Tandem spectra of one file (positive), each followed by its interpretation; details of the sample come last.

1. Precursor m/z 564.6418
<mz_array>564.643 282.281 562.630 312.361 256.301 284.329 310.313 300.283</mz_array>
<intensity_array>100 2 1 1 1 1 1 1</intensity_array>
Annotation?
Best ion formula, uncertain: C39H82N+. Eluted at 704 s.

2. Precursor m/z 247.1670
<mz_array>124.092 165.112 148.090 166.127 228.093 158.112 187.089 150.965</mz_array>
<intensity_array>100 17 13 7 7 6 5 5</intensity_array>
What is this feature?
Best ion formula, uncertain: C12H19N6+. A better scan would help confirm this. Much of the strong signal is not assigned to this ion. Eluted at 656 s.

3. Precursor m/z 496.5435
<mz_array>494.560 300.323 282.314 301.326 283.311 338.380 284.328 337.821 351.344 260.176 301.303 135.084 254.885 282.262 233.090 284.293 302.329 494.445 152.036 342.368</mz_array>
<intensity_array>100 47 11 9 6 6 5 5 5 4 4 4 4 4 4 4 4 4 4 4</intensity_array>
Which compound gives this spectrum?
Best ion formula, uncertain: C33H70NO+. A better scan would help confirm this. Eluted at 659 s.

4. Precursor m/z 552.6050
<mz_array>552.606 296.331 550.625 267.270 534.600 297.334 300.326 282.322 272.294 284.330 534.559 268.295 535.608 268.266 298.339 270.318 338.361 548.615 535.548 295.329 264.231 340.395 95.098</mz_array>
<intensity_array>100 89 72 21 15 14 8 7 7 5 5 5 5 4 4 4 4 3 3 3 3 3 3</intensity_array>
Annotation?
Neutral losses: H2O to 534.600. Best ion formula, uncertain: C37H78NO+. Eluted at 632 s.

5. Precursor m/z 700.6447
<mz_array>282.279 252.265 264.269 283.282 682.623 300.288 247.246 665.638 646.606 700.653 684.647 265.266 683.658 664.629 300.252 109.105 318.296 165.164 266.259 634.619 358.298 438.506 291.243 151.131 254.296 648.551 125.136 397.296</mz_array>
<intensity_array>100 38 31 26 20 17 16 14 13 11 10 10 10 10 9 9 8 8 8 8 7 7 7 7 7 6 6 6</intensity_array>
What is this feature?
Ion formula C42H86NO6+; adduct and structure open. Eluted at 690 s.

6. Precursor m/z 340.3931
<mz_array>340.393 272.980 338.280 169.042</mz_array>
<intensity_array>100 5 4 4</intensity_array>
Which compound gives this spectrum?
Best ion formula, uncertain: C23H50N+. A better scan would help confirm this. Eluted at 722 s.

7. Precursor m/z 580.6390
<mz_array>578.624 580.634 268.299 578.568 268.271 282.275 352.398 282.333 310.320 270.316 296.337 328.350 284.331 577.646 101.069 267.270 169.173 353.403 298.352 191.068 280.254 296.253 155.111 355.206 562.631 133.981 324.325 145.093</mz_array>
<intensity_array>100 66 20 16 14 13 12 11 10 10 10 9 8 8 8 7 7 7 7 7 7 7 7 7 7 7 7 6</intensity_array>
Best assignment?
Candidate ion formulas, none certain: C39H82NO+ (score 0.55, explains 40%). Top candidate: [M+H]+ of C39H81NO. Eluted at 706 s.

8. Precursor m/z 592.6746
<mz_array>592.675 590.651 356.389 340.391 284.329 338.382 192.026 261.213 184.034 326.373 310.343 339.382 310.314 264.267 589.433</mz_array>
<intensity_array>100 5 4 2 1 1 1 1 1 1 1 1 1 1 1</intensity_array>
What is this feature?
Ion formula C41H86N+; adduct and structure open. A better scan would help confirm this. Eluted at 729 s.

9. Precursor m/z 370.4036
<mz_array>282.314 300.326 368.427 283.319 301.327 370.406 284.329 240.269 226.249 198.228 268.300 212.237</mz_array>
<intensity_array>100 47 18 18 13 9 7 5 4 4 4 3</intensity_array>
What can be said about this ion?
Best ion formula, uncertain: C24H52NO+. A better scan would help confirm this. Eluted at 686 s.

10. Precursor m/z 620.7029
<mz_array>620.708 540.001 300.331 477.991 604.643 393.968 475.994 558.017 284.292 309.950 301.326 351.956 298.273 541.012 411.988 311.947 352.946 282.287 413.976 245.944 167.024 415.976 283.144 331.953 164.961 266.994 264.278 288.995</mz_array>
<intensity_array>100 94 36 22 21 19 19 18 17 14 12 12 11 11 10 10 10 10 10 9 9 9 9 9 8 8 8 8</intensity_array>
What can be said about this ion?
Likely inorganic or metal-containing ion. A better scan would help confirm this. Eluted at 714 s.

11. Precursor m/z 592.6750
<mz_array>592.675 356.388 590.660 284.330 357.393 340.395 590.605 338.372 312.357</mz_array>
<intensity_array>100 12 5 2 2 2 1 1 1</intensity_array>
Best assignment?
Best ion formula, uncertain: C41H86N+. A better scan would help confirm this. Eluted at 694 s.

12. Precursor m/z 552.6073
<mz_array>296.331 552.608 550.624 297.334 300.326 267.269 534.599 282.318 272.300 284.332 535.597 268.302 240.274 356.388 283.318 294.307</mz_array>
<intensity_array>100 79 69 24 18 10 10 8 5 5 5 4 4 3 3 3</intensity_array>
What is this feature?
Best ion formula, uncertain: C37H78NO+. Eluted at 665 s.

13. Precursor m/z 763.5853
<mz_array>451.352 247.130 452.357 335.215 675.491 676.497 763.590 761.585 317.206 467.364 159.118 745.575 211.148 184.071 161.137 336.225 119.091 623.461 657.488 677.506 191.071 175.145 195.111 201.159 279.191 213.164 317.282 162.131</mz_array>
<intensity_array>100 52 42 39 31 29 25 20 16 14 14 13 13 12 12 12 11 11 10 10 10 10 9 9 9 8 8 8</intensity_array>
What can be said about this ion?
By mass alone: 159.118 C12H15+. Eluted at 668 s.

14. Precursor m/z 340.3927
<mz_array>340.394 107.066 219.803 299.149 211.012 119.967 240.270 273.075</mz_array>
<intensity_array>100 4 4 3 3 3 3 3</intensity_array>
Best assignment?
Best ion formula, uncertain: C23H50N+. A better scan would help confirm this. Eluted at 688 s.

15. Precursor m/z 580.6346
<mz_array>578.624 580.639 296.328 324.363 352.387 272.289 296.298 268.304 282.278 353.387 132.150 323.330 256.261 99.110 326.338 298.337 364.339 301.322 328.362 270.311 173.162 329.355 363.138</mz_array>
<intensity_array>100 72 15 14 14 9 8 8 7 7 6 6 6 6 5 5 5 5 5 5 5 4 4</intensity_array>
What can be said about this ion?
Best ion formula, uncertain: C39H82NO+. A better scan would help confirm this. Eluted at 666 s.

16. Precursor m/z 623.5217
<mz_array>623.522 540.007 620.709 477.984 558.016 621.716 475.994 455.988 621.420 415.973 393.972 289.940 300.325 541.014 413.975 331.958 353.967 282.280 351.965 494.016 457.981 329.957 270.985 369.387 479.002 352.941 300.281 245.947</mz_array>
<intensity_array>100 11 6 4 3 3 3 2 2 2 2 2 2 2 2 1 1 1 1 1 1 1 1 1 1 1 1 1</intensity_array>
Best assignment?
Likely inorganic or metal-containing ion. Eluted at 627 s.

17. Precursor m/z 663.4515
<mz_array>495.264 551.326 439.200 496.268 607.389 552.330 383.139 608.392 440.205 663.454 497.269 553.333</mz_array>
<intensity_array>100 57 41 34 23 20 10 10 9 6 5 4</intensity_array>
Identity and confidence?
Best ion formula, uncertain: C42H64O4P+. Another ion of the same compound would help confirm this. Eluted at 614 s.

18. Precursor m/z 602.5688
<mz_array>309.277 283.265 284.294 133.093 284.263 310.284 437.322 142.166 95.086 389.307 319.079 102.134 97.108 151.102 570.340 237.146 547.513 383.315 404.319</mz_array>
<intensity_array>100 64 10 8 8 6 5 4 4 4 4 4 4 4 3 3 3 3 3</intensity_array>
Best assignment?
Best ion formula, uncertain: C36H76NO5+. A better scan would help confirm this. Eluted at 637 s.

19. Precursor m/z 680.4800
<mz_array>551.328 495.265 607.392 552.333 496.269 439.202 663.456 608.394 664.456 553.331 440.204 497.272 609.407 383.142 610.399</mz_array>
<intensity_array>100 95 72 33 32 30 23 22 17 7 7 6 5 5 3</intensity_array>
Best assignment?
Neutral losses: NH3 to 663.456. [M+NH4]+ of C42H63O4P, probably Tris(2,4-di-tert-butylphenyl)phosphate, CC(C)(C)c1ccc(OP(=O)(Oc2ccc(C(C)(C)C)cc2C(C)(C)C)Oc2ccc(C(C)(C)C)cc2C(C)(C)C)c(C(C)(C)C)c1. Eluted at 615 s.
Structure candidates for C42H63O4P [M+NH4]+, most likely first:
Tris(2,4-di-tert-butylphenyl)phosphate, CC(C)(C)c1ccc(OP(=O)(Oc2ccc(C(C)(C)C)cc2C(C)(C)C)Oc2ccc(C(C)(C)C)cc2C(C)(C)C)c(C(C)(C)C)c1 80%
none of these 20%

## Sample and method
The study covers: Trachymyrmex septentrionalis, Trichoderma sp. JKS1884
Instrument: maXis
Extract: dichloromethane:methanol 2:1
Treatment: Trichoderma sp. JKS1884
Time: day 4
Material: fungus garden
Dataset: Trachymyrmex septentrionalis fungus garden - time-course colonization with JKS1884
